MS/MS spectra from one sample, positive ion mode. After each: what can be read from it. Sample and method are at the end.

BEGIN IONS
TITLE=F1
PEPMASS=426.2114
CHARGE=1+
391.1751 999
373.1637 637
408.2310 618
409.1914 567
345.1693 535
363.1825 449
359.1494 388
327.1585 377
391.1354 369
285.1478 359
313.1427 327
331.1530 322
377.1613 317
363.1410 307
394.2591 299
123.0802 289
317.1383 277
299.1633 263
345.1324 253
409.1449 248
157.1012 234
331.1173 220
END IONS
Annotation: By mass alone: 157.1012 C12H13+, 123.0802 C8H11O+. Retention time: 373 s.

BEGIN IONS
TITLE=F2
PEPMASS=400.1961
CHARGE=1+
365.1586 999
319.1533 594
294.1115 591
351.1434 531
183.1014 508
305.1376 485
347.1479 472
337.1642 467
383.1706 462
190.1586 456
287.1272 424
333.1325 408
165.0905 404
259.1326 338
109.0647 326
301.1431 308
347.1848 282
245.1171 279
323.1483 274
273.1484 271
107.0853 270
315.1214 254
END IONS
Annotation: By mass alone: 109.0647 C7H9O+, 107.0853 C8H11+. Retention time: 374 s.

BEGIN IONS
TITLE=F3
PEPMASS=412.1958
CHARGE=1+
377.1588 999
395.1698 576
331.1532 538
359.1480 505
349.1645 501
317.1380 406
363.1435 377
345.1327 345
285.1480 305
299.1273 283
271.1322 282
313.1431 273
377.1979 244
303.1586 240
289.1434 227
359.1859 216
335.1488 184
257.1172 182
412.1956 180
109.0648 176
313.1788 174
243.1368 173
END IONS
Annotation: By mass alone: 109.0648 C7H9O+. Retention time: 375 s.

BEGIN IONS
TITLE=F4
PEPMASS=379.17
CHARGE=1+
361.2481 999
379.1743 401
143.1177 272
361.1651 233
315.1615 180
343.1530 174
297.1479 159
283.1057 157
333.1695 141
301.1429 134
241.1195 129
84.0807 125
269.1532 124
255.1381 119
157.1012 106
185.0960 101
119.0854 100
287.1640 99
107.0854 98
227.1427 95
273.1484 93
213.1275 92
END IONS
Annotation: By mass alone: 157.1012 C12H13+, 143.1177 C7H15N2O+, 119.0854 C9H11+, 107.0854 C8H11+, 84.0807 C5H10N+. Retention time: 376 s.

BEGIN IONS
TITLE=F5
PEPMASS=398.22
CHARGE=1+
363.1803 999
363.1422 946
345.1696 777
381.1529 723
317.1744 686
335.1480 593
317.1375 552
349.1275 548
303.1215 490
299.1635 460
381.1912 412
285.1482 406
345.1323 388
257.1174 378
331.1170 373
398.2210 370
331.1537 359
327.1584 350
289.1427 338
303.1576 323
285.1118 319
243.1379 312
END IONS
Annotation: Not annotated. Retention time: 377 s.

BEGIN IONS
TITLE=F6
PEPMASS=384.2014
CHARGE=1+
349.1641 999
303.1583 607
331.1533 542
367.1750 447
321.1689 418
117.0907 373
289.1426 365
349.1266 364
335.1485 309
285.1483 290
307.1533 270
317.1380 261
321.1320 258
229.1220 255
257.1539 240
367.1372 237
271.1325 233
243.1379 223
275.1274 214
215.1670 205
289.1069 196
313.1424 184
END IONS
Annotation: By mass alone: 117.0907 C6H13O2+. Retention time: 378 s.

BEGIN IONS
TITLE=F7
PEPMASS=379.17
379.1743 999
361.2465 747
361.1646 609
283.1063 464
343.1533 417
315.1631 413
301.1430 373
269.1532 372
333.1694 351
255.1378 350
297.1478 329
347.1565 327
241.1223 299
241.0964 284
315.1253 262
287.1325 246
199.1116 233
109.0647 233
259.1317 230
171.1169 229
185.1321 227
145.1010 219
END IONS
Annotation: By mass alone: 171.1169 C13H15+, 109.0647 C7H9O+. Retention time: 383 s.

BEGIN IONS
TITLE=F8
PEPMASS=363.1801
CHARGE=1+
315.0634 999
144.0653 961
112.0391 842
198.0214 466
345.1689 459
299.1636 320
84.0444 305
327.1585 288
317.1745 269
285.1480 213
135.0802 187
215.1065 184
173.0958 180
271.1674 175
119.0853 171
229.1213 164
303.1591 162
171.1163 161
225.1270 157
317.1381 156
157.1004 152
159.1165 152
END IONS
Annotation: By mass alone: 171.1163 C13H15+, 159.1165 C12H15+, 157.1004 C12H13+, 144.0653 C6H10NO3+, 135.0802 C9H11O+, 119.0853 C9H11+, 112.0391 C5H6NO2+, 84.0444 C4H6NO+. Often a marker: 84.0444 (glutamate or glutamine fragment); isomers are possible. Retention time: 386 s.
